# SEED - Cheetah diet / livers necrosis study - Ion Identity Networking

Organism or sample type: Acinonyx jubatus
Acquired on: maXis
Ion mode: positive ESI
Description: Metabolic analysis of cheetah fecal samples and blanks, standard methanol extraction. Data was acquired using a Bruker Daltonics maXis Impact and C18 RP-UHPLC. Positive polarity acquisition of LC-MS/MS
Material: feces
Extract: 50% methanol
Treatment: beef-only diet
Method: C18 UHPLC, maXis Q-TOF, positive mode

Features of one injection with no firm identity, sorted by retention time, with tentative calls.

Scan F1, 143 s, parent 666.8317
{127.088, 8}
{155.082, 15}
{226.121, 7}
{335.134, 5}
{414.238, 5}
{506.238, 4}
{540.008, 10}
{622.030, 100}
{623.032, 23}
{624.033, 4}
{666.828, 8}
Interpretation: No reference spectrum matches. No confident formula. Small ions: 155.082 C7H11N2O2+, 127.088 C6H11N2O+.

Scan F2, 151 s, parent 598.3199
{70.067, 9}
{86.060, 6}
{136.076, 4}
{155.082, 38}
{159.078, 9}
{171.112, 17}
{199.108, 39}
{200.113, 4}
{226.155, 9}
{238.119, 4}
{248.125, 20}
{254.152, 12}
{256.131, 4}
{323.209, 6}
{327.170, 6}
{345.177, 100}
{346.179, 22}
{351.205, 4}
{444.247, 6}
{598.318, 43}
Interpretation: Best ion formula, uncertain: C26H44N7O9+. Another ion of the same compound would help confirm this. Estimated probability 0.70.
Assigned peaks: 86.060: C4H8NO+; 136.076: C8H10NO+; 155.082: C7H11N2O2+; 199.108: C9H15N2O3+; 226.155: C11H20N3O2+; 238.119: C11H16N3O3+; 254.152: C12H20N3O3+; 323.209: C16H27N4O3+; 345.177: C14H25N4O6+; 444.247: C19H34N5O7+ (C7H10N2O2 lost); 598.318: C26H44N7O9+ precursor

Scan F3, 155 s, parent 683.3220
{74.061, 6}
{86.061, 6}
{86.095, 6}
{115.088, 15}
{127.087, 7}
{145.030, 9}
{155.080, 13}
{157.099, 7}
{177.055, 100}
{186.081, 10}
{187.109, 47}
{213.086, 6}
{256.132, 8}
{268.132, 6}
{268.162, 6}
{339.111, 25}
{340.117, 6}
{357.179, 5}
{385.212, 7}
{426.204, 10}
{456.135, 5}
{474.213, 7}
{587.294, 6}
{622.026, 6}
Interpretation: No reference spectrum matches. No confident formula. Small ions: 86.061 C4H8NO+, 74.061 C3H8NO+.

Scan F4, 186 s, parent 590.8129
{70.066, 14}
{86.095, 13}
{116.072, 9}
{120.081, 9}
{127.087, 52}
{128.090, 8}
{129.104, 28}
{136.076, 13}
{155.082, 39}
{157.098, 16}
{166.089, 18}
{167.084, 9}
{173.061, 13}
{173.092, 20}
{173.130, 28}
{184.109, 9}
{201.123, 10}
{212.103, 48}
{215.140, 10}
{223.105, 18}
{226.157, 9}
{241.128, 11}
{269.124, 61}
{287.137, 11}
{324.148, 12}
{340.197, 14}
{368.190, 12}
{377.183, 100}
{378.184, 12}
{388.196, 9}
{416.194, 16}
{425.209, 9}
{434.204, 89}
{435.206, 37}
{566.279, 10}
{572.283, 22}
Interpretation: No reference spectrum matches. No confident formula. Small ions: 157.098 C7H13N2O2+, 136.076 C8H10NO+, 127.087 C6H11N2O+, 120.081 C8H10N+, 70.066 C4H8N+.

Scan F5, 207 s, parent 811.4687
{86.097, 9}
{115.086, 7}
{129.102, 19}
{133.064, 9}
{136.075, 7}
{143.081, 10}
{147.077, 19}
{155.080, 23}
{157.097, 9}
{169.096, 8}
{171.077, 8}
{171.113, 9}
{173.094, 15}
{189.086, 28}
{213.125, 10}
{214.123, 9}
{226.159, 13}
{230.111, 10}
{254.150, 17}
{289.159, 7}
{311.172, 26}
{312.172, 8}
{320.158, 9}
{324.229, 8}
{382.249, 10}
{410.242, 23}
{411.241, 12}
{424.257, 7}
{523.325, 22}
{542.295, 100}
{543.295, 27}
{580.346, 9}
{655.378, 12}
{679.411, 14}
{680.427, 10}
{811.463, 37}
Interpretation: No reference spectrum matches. No confident formula. Small ions: 171.077 C7H11N2O3+, 147.077 C5H11N2O3+, 86.097 C5H12N+.

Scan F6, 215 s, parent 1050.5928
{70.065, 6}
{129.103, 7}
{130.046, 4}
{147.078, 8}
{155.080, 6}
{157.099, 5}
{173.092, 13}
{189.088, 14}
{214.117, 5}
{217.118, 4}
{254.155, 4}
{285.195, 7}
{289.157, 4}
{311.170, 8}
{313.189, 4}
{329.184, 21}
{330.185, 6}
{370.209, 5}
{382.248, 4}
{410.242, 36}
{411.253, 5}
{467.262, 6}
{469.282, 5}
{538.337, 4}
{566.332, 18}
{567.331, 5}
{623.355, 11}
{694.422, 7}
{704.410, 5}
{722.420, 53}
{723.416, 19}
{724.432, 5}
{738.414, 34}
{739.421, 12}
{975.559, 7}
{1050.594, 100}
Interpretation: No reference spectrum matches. No confident formula. Small ions: 173.092 C7H13N2O3+, 129.103 C6H13N2O+, 70.065 C4H8N+.

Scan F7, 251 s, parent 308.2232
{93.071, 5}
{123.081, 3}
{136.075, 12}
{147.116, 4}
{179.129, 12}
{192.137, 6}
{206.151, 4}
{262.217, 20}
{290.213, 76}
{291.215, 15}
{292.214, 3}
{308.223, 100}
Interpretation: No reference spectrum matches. Candidate ion formulas, none certain: C18H30NO3+ (score 0.92, explains 48%). The first would be C18H29NO3 as [M+H]+. Under C18H30NO3+: fragment formulas: 290.213 C18H28NO2+, 262.217 C17H28NO+, 147.116 C11H15+, 123.081 C8H11O+, 93.071 C7H9+. Precursor loses H2O to 290.213, CH2O2 to 262.217.

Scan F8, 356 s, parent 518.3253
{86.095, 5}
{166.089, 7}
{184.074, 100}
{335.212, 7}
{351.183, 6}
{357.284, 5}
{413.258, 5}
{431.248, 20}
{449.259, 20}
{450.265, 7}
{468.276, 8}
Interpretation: A weak lead: LPC 18:3, C26H48NO7P, [M+H]+. Estimated probability 0.61.
Assigned peaks: 184.074: C5H15NO4P+

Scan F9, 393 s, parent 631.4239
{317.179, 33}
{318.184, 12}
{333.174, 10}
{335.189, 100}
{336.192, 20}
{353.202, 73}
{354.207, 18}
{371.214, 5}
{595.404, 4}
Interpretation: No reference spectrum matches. Candidate ion formulas, none certain: C36H60N2O5P+ (score 0.09, explains 96%).
